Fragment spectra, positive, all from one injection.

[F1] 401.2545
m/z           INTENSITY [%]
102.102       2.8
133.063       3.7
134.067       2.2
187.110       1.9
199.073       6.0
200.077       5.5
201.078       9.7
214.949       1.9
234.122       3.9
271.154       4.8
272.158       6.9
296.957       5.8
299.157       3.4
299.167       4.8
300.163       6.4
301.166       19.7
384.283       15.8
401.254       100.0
Unknown. Eluted at 72 s.

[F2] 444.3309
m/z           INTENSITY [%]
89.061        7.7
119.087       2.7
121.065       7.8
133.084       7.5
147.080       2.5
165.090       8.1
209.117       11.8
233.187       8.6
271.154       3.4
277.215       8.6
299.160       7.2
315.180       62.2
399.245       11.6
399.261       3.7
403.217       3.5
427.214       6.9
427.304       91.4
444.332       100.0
Likely CC(C)(C)CC(C)(C)c1ccc(OCCOCCOCCOCCOCCO)cc1 (C24H42O6, [M+NH4]+). Likely class: Benzene and substituted derivatives. Eluted at 72 s.
Structure candidates for C24H42O6 [M+NH4]+, most likely first: CC(C)(C)CC(C)(C)c1ccc(OCCOCCOCCOCCOCCO)cc1: 0.72 | CCCCCC(C)(C)c1ccc(OCCOCCOCCOCCOCCO)cc1: 0.05 | other: 0.23
Peak formulas, by exact mass: 444.332: C24H46NO6+ precursor | 427.304: C24H43O6+ (loss of NH3) | 315.180: C16H27O6+ (*c1ccc(OCCOCCOCCOCCOCCO)cc1) | 209.117: C12H17O3+ | 165.090: C10H13O2+ | 121.065: C8H9O+

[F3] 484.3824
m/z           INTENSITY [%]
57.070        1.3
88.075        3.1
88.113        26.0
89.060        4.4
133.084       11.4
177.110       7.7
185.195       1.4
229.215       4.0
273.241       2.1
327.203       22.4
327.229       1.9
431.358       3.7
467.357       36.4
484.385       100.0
[M+NH4]+ of C24H50O8; a weak lead is CCCCCCCCCCOCCOCCOCCOCCOCCOCCOCCO or something close to it. Likely class: Organooxygen compounds. Eluted at 67 s.
Structure candidates for C24H50O8 [M+NH4]+, most likely first: CCCCCCCCCCOCCOCCOCCOCCOCCOCCOCCO: 0.53 | CC(C)CCCCCCCOCCOCCOCCOCCOCCOCCOCCO: 0.06 | other: 0.41
Peak formulas, by exact mass: 484.385: C24H54NO8+ precursor | 467.357: C24H51O8+ (loss of NH3) | 327.203: C14H31O8+ | 229.215: C14H29O2+ | 89.060: C4H9O2+

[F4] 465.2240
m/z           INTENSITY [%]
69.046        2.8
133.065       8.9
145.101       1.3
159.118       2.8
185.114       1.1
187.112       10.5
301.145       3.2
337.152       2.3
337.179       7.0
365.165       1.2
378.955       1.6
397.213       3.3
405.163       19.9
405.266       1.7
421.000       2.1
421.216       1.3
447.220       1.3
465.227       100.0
Best ion formula, uncertain: C26H34NaO6+. This ion alone may not settle the call. Eluted at 69 s.
Peak formulas, by exact mass: 465.227: C26H34NaO6+ precursor | 301.145: C18H21O4+ | 187.112: C13H15O+ | 185.114: C8H18NaO3+ | 159.118: C12H15+ | 145.101: C11H13+ | 133.065: C9H9O+

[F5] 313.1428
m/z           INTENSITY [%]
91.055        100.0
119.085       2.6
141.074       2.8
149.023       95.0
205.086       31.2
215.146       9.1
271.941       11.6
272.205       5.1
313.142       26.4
[M+H]+ of C19H20O4; probably Benzyl butyl phthalate, CCCCOC(=O)c1ccccc1C(=O)OCc1ccccc1 or a near isomer. Likely class: Benzene and substituted derivatives. Eluted at 66 s.
Structure candidates for C19H20O4 [M+H]+, most likely first: Benzyl butyl phthalate, CCCCOC(=O)c1ccccc1C(=O)OCc1ccccc1: 0.44 | other: 0.56
Peak formulas, by exact mass: 313.142: C19H21O4+ precursor | 205.086: C12H13O3+ | 149.023: C8H5O3+ | 91.055: C7H7+

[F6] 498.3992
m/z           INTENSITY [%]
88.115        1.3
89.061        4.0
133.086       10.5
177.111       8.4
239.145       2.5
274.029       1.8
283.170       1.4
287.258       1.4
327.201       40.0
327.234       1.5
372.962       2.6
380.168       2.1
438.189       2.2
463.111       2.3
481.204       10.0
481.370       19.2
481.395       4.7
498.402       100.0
Best ion formula, uncertain: C25H56NO8+. The call may need more than this one scan. Eluted at 82 s.
Structure candidates for C25H52O8 [M+NH4]+, most likely first: CCCCCCCCCCCOCCOCCOCCOCCOCCOCCOCCO: 0.38 | other: 0.62
Peak formulas, by exact mass: 498.402: C25H56NO8+ precursor | 481.370: C25H53O8+ (loss of NH3) | 327.201: C14H31O8+ | 177.111: C8H17O4+ | 133.086: C6H13O3+

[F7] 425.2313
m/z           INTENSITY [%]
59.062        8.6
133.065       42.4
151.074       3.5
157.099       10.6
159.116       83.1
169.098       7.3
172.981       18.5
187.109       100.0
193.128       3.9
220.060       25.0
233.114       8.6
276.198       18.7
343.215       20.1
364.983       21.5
Best ion formula, uncertain: C26H33O5+. A better scan would help confirm this. Much of the strong signal is not assigned to this ion. Eluted at 69 s.

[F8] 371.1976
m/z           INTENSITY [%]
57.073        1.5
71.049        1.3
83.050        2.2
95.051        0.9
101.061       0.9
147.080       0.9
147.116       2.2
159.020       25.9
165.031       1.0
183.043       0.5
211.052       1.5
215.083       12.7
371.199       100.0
Reads as metal adduct ion. Eluted at 79 s.

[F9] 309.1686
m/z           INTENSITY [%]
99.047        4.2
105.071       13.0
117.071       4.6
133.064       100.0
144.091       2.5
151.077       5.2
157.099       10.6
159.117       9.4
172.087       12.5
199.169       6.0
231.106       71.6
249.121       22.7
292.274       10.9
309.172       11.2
Ion C17H25O5+, likely [M+H]+ of C17H24O5; structure open. A better scan would help confirm this. Eluted at 78 s.
Peak formulas, by exact mass: 309.172: C17H25O5+ precursor | 172.087: C12H12O+• | 159.117: C12H15+ | 133.064: C9H9O+ | 117.071: C9H9+ | 105.071: C8H9+

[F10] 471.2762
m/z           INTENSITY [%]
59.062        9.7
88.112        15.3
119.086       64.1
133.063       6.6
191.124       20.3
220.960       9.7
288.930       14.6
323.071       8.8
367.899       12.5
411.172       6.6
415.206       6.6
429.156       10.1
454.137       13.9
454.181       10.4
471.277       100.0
By mass alone: 119.086 C9H11+, 88.112 C5H14N+. Eluted at 76 s.

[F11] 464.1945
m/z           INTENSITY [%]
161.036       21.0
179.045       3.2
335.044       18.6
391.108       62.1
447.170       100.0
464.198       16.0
Ranked ion formulas (unconfirmed): C29H26N3O3+ (score 0.35, explains 80%). Mass differences fit NH3 to 447.170. Eluted at 79 s.

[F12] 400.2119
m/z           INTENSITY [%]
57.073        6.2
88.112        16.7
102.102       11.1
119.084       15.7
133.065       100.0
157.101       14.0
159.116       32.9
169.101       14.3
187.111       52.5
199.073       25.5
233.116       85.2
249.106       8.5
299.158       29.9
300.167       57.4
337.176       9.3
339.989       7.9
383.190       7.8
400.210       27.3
Ion C23H30NO5+, likely [M+NH4]+ of C23H26O5; structure open. Eluted at 66 s.
Peak formulas, by exact mass: 400.210: C23H30NO5+ precursor | 233.116: C14H17O3+ | 187.111: C13H15O+ | 169.101: C13H13+ | 159.116: C12H15+ | 157.101: C12H13+ | 133.065: C9H9O+

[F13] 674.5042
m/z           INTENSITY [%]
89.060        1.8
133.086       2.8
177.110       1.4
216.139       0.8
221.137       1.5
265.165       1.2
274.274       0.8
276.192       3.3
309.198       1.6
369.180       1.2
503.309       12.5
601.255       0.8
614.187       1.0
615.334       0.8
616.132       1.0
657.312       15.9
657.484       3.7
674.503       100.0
Best ion formula, uncertain: C33H72NO12+. The call may need more than this one scan. Eluted at 75 s.
Structure candidates for C33H68O12 [M+NH4]+, most likely first: CCCCCCCCCCCOCCOCCOCCOCCOCCOCCOCCOCCOCCOCCOCCO: 0.28 | other: 0.72
Peak formulas, by exact mass: 674.503: C33H72NO12+ precursor | 503.309: C22H47O12+ | 274.274: C16H36NO2+ | 265.165: C12H25O6+ | 221.137: C10H21O5+ | 216.139: C14H18NO+ | 133.086: C6H13O3+ | 89.060: C4H9O2+

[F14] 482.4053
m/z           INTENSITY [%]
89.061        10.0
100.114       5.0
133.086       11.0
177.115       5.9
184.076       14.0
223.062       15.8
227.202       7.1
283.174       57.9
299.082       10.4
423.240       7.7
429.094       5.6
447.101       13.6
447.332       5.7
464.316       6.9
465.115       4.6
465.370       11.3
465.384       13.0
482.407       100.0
Composition C25H56NO7+; not identified further. A better scan would help confirm this. Eluted at 77 s.

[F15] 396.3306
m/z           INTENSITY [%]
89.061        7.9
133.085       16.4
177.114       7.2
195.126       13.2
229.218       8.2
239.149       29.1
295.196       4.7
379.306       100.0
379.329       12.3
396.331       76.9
[M+NH4]+ of C20H42O6; a weak lead is 2-[2-[2-[2-(2-decoxyethoxy)ethoxy]ethoxy]ethoxy]ethanol, CCCCCCCCCCOCCOCCOCCOCCOCCO or something close to it. Likely class: Organooxygen compounds. Eluted at 71 s.
Structure candidates for C20H42O6 [M+NH4]+, most likely first: 2-[2-[2-[2-(2-decoxyethoxy)ethoxy]ethoxy]ethoxy]ethanol, CCCCCCCCCCOCCOCCOCCOCCOCCO: 0.35 | CC(C)CCCCCCCOCCOCCOCCOCCOCCO: 0.11 | CCCCCCC(C)CCOCCOCCOCCOCCOCCO: 0.05 | CCCCC(C)CCCCOCCOCCOCCOCCOCCO: 0.05 | CCCCCCCC(C)COCCOCCOCCOCCOCCO: 0.05 | other: 0.39
Peak formulas, by exact mass: 396.331: C20H46NO6+ precursor | 379.306: C20H43O6+ (loss of NH3) | 239.149: C10H23O6+

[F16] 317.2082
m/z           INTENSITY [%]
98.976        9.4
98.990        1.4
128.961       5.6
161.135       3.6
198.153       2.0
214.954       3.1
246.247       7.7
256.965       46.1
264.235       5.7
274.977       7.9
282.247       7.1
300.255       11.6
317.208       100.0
Best ion formula, uncertain: C18H30NaO3+. This ion alone may not settle the call. Eluted at 78 s.

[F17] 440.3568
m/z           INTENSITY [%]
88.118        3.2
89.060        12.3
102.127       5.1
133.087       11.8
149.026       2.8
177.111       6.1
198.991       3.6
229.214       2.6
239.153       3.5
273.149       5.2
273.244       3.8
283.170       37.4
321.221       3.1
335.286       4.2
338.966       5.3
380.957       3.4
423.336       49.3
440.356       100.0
Composition C22H50NO7+; not identified further. A better scan would help confirm this. Eluted at 67 s.

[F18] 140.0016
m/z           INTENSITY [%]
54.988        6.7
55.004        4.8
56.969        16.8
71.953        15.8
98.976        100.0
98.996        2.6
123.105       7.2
Reads as inorganic or metal-containing ion. Eluted at 66 s.

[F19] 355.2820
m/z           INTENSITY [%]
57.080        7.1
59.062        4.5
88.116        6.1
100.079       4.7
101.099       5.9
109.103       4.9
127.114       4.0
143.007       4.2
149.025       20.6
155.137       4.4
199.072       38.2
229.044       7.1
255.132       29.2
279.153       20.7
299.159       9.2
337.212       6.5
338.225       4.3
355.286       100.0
Best ion formula, uncertain: C21H39O4+. May be an in-source fragment. Eluted at 68 s.

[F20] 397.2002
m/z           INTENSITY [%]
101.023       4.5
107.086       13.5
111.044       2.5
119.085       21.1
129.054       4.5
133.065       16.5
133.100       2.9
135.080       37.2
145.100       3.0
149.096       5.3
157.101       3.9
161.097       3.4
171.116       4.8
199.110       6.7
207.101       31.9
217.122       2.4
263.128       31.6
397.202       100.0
Best ion formula, uncertain: C24H29O5+. Eluted at 71 s.
Structure candidates for C24H30O6 [M+H-H2O]+, most likely first: Dimethyldibenzylidene sorbitol, Cc1ccc(C2OC3COC(c4ccc(C)c(C)c4)OC3C(C(O)CO)O2)cc1C: 0.10 | Cc1cc(C)cc(C2OC3COC(c4cc(C)cc(C)c4)OC3C(C(O)CO)O2)c1: 0.03 | other: 0.87
Peak formulas, by exact mass: 397.202: C24H29O5+ precursor | 263.128: C15H19O4+ | 217.122: C14H17O2+ | 207.101: C12H15O3+ | 171.116: C13H15+ | 161.097: C11H13O+ | 157.101: C12H13+ | 149.096: C10H13O+ | 145.100: C11H13+ | 135.080: C9H11O+ | 133.100: C10H13+ | 133.065: C9H9O+ | 129.054: C6H9O3+ | 119.085: C9H11+ | 111.044: C6H7O2+ | 107.086: C8H11+ | 101.023: C4H5O3+

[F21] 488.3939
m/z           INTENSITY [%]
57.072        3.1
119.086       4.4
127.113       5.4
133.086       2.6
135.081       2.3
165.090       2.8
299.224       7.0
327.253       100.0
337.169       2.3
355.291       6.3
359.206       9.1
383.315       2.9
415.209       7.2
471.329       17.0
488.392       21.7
Best ion formula, uncertain: C27H54NO6+. Eluted at 68 s.
Peak formulas, by exact mass: 488.392: C27H54NO6+ precursor | 327.253: C19H35O4+ | 299.224: C17H31O4+ | 127.113: C8H15O+ | 119.086: C9H11+

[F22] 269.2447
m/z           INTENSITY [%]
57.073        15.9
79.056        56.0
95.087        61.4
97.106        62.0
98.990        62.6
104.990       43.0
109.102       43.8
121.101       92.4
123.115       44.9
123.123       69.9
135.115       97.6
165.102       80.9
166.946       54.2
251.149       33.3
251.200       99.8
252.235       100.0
Unassigned. Eluted at 66 s.

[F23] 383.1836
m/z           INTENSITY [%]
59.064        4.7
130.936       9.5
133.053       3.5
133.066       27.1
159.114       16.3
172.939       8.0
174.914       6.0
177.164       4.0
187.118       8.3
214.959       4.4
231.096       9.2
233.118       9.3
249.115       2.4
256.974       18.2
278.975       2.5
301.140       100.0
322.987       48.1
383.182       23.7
Best ion formula, uncertain: C23H27O5+. This ion alone may not settle the call. Eluted at 66 s.

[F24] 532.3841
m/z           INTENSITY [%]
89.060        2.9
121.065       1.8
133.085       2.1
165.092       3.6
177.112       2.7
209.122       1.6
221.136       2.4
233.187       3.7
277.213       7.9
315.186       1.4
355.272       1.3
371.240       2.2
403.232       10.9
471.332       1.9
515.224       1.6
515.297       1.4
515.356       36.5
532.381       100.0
Likely CC(C)(C)CC(C)(C)c1ccc(OCCOCCOCCOCCOCCOCCOCCO)cc1 (C28H50O8, [M+NH4]+). Likely class: Benzene and substituted derivatives. Eluted at 70 s.
Structure candidates for C28H50O8 [M+NH4]+, most likely first: CC(C)(C)CC(C)(C)c1ccc(OCCOCCOCCOCCOCCOCCOCCO)cc1: 0.71 | CCCCCC(C)(C)c1ccc(OCCOCCOCCOCCOCCOCCOCCO)cc1: 0.03 | other: 0.26
Peak formulas, by exact mass: 532.381: C28H54NO8+ precursor | 515.356: C28H51O8+ (loss of NH3) | 471.332: C26H47O7+ (*OCCOCCOCCOCCOCCOCCOc1ccc(C(C)(C)CC(C)(C)C)cc1) | 403.232: C20H35O8+ (*c1ccc(OCCOCCOCCOCCOCCOCCOCCO)cc1) | 165.092: C10H13O2+ | 121.065: C8H9O+

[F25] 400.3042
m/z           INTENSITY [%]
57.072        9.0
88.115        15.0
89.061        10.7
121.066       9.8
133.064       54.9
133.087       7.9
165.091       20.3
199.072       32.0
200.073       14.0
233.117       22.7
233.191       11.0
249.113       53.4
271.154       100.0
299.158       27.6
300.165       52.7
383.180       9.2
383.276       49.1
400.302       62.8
Composition C22H42NO5+; not identified further. A better scan would help confirm this. Eluted at 79 s.

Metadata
Method: positive mode
Run type: pooled QC
Title: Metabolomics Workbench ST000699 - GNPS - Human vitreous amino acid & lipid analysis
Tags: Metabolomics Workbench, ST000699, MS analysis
